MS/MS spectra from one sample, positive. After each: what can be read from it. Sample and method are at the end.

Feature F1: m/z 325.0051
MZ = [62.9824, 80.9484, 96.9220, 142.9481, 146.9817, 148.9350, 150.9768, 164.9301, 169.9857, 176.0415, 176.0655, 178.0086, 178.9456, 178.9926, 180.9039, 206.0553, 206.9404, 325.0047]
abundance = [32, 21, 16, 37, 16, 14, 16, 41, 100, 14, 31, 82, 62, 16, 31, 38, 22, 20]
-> Not annotated. RT = 17 s

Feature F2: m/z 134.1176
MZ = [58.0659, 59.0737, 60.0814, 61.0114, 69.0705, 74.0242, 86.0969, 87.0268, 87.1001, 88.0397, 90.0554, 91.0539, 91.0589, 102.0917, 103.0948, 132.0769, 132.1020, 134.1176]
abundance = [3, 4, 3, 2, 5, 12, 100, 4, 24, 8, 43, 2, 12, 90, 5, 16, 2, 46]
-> Mass differences fit CH4O to 102.0917. Ion formula probably C6H16NO2+. Another ion of the same compound would help confirm this. Confidence 0.83. RT = 20 s

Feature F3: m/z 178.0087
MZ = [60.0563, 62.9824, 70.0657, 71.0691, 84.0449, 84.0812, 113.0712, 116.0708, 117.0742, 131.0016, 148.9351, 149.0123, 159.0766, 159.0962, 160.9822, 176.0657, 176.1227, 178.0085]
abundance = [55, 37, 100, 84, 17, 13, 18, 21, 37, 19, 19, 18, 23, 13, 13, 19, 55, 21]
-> Mass differences fit NH3 to 160.9822. RT = 21 s

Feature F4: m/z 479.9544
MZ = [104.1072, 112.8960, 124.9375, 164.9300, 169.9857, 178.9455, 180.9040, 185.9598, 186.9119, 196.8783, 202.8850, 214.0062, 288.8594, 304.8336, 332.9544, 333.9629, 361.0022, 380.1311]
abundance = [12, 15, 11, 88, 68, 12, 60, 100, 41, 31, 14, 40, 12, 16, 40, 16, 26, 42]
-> Reads as inorganic or metal-containing ion. Confidence 0.65. RT = 21 s

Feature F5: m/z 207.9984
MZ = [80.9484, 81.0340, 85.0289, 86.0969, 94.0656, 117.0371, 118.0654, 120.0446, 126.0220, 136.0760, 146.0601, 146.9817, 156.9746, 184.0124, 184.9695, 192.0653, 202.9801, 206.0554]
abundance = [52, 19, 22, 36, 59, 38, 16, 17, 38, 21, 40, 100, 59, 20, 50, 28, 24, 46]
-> Not annotated. RT = 23 s

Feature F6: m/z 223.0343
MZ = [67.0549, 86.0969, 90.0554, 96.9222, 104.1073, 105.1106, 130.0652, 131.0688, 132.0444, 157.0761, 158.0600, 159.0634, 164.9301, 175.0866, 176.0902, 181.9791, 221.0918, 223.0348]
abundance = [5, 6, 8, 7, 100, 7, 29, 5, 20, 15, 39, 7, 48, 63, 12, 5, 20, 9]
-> No annotation. RT = 25 s

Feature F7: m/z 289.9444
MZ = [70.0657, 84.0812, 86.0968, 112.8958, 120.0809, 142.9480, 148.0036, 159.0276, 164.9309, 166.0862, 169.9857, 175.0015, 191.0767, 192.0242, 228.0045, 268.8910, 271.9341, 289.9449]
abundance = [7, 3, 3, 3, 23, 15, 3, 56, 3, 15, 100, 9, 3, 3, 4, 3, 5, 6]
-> By mass alone: 70.0657 C4H8N+. RT = 28 s

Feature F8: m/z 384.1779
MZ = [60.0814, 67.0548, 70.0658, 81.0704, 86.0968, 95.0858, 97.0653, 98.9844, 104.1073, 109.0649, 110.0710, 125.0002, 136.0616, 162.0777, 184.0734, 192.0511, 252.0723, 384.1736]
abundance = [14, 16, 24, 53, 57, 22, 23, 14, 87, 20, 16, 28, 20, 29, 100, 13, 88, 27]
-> Fragments: 184.0734 C5H15NO4P+, 104.1073 C5H14NO+, 86.0968 C5H12N+. A weak lead: LPC 7:1;O, C15H30NO8P, [M+H]+. Confidence 0.62. RT = 44 s

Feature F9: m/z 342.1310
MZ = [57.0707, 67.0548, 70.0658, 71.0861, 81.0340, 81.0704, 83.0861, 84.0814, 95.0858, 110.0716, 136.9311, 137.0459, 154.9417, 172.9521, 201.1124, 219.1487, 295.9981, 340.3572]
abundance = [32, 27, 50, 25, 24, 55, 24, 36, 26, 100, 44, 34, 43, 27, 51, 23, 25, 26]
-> Mass differences fit C2H8NO4P to 201.1124. By mass alone: 110.0716 C5H8N3+, 84.0814 C5H10N+, 81.0704 C6H9+, 70.0658 C4H8N+, 57.0707 C4H9+. Possible markers: 110.0716 (histidine immonium), 84.0814 (lysine or pipecolate immonium), 70.0658 (proline immonium). RT = 54 s

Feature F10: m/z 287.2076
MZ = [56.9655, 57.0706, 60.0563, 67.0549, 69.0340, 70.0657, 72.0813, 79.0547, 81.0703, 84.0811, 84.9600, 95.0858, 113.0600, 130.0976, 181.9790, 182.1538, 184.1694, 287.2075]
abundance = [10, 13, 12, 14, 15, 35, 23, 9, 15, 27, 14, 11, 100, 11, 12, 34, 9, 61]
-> Formula candidates: C13H27N4O3+, score 0.59. Top candidate: [M+H]+ of C13H26N4O3. Assuming C13H27N4O3+: fragments: 182.1538 C11H20NO+, 113.0600 C6H9O2+, 84.0811 C5H10N+, 70.0657 C4H8N+. RT = 69 s

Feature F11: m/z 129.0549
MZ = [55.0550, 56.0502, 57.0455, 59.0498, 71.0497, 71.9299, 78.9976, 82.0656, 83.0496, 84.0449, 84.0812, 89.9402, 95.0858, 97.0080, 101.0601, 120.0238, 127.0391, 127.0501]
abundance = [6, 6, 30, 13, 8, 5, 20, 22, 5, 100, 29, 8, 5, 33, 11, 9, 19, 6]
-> Mass differences fit CO to 101.0601. By mass alone: 101.0601 C5H9O2+, 84.0449 C4H6NO+, 71.0497 C4H7O+, 59.0498 C3H7O+, 57.0455 C2H5N2+. Possible markers: 84.0449 (glutamate or glutamine fragment). RT = 70 s

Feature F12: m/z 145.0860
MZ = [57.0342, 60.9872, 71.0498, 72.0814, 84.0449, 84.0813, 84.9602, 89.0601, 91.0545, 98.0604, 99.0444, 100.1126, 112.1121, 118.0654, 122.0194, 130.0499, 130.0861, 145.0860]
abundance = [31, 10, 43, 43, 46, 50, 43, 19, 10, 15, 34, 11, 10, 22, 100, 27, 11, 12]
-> Mass differences fit C2H6O to 99.0444, 3 H2O to 91.0545. By mass alone: 99.0444 C5H7O2+, 84.0813 C5H10N+, 84.0449 C4H6NO+, 72.0814 C4H10N+, 71.0498 C4H7O+. Possible markers: 84.0813 (lysine or pipecolate immonium), 84.0449 (glutamate or glutamine fragment). RT = 75 s

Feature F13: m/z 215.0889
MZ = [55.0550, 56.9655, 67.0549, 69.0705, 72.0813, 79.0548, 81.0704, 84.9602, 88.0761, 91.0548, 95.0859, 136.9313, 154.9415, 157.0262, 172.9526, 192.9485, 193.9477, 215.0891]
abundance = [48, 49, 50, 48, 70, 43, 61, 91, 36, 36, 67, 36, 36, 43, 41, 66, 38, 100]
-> By mass alone: 91.0548 C7H7+, 79.0548 C6H7+, 69.0705 C5H9+, 55.0550 C4H7+. Possible markers: 91.0548 (benzyl or tropylium). RT = 80 s

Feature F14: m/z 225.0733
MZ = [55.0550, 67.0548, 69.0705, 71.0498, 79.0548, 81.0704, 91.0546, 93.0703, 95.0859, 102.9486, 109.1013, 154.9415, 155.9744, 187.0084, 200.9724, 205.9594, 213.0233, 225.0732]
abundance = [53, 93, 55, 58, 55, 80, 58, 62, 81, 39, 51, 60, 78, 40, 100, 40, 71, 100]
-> Ion formula probably C9H14NaO5+. Another ion of the same compound would help confirm this. Confidence 0.81. RT = 89 s

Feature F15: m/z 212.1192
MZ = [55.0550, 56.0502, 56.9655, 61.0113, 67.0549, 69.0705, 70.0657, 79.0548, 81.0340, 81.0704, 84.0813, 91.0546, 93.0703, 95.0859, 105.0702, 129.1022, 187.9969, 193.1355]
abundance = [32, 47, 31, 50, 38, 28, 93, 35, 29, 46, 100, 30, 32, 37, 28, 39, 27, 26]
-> By mass alone: 84.0813 C5H10N+, 81.0704 C6H9+, 70.0657 C4H8N+, 67.0549 C5H7+, 56.0502 C3H6N+. Possible markers: 84.0813 (lysine or pipecolate immonium), 70.0657 (proline immonium). RT = 121 s

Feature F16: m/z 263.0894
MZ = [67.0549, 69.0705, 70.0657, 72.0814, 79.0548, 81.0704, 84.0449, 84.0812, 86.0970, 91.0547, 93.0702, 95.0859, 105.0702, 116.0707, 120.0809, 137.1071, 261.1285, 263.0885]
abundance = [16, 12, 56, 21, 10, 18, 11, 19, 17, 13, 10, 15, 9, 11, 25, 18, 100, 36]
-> By mass alone: 120.0809 C8H10N+, 84.0812 C5H10N+, 81.0704 C6H9+, 72.0814 C4H10N+, 70.0657 C4H8N+. Possible markers: 120.0809 (phenylalanine immonium), 84.0812 (lysine or pipecolate immonium), 70.0657 (proline immonium). RT = 122 s

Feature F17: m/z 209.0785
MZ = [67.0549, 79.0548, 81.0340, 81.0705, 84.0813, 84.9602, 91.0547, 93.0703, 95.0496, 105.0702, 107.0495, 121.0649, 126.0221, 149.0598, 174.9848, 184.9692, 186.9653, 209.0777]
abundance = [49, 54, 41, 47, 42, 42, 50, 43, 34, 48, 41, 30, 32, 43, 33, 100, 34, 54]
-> By mass alone: 93.0703 C7H9+, 81.0705 C6H9+, 81.0340 C5H5O+, 79.0548 C6H7+, 67.0549 C5H7+. RT = 123 s

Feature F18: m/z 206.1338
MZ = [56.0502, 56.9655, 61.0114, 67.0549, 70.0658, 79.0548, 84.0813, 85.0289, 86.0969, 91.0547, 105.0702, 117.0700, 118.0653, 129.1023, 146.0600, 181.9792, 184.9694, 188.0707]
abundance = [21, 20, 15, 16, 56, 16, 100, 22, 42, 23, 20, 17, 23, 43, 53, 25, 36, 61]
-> By mass alone: 86.0969 C5H12N+, 84.0813 C5H10N+, 70.0658 C4H8N+, 56.0502 C3H6N+. Possible markers: 86.0969 (leucine or isoleucine immonium), 84.0813 (lysine or pipecolate immonium), 70.0658 (proline immonium). RT = 123 s

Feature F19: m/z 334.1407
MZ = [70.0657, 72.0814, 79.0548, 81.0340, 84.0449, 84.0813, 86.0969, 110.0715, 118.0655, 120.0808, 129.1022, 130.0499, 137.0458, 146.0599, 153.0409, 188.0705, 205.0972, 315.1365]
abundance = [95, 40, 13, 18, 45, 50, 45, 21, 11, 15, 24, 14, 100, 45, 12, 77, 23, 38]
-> By mass alone: 86.0969 C5H12N+, 84.0813 C5H10N+, 84.0449 C4H6NO+, 72.0814 C4H10N+, 70.0657 C4H8N+. Possible markers: 84.0813 (lysine or pipecolate immonium), 84.0449 (glutamate or glutamine fragment), 70.0657 (proline immonium). Formula candidates: C17H16N7O+, score 0.16. RT = 126 s

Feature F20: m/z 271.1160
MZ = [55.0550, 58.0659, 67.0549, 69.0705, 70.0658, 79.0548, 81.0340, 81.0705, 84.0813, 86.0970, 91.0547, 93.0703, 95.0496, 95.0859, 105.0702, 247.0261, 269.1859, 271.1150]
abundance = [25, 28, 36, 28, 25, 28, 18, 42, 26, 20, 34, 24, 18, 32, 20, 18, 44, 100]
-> By mass alone: 95.0859 C7H11+, 91.0547 C7H7+, 81.0705 C6H9+, 79.0548 C6H7+, 67.0549 C5H7+. Possible markers: 91.0547 (benzyl or tropylium). RT = 134 s

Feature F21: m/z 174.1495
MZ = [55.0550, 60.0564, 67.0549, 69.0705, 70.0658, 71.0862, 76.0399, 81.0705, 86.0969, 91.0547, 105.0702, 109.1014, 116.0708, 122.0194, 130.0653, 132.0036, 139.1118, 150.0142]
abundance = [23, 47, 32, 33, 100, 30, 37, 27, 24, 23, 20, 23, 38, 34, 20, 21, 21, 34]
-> Ion formula probably C9H20NO2+. This scan alone may not settle the call. Confidence 0.87. RT = 134 s

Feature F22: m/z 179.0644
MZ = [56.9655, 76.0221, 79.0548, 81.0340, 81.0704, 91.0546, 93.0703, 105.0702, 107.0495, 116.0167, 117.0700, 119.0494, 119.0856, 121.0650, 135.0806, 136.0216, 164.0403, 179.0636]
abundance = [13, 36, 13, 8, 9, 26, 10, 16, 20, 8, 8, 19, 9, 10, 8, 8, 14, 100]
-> Ion formula probably C9H11N2S+. The call may need more than this one scan. Confidence 0.83. RT = 135 s.
Possible structures for C9H10N2S [M+H]+ (probability): N,N-dimethyl-1,3-benzothiazol-2-amine, CN(C)c1nc2ccccc2s1: 19%; something else: 81%

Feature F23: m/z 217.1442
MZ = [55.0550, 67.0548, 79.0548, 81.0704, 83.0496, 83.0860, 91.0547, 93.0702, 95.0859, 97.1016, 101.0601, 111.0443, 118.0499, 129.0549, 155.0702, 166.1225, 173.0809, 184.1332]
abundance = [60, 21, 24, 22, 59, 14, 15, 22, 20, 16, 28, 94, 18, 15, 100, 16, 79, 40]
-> Fragments: 173.0809 C8H13O4+, 155.0702 C8H11O3+, 111.0443 C6H7O2+, 101.0601 C5H9O2+, 83.0496 C5H7O+, 55.0550 C4H7+. A weak lead: MG 8:1, C11H20O4, [M+H]+. Confidence 0.53. RT = 135 s

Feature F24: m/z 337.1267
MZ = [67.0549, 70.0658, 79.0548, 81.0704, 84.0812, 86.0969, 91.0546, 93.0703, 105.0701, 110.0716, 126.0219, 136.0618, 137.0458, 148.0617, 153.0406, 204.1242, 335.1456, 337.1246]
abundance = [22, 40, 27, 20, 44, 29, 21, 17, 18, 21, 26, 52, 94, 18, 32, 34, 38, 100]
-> By mass alone: 86.0969 C5H12N+, 84.0812 C5H10N+, 79.0548 C6H7+, 70.0658 C4H8N+, 67.0549 C5H7+. Possible markers: 84.0812 (lysine or pipecolate immonium), 70.0658 (proline immonium). RT = 135 s

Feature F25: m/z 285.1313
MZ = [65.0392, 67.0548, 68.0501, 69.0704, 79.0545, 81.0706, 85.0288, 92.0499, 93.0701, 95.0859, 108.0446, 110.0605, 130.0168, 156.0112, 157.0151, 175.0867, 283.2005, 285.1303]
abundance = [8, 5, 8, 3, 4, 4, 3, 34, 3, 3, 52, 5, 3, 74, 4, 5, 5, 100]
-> By mass alone: 108.0446 C6H6NO+, 92.0499 C6H6N+, 68.0501 C4H6N+, 67.0548 C5H7+, 65.0392 C5H5+. RT = 139 s

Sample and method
Organism or sample type: Mus musculus
Mass spectrometer: Q Exactive
Preparation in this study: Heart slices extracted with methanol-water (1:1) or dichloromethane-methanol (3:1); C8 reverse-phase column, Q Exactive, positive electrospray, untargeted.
Method: C8 column, positive mode, Q Exactive
Latitude and longitude as deposited: 35.19 N, 97.44 W
Treatment: vehicle
Extract: methanol-water (1:1)
Material: heart slices
Dataset: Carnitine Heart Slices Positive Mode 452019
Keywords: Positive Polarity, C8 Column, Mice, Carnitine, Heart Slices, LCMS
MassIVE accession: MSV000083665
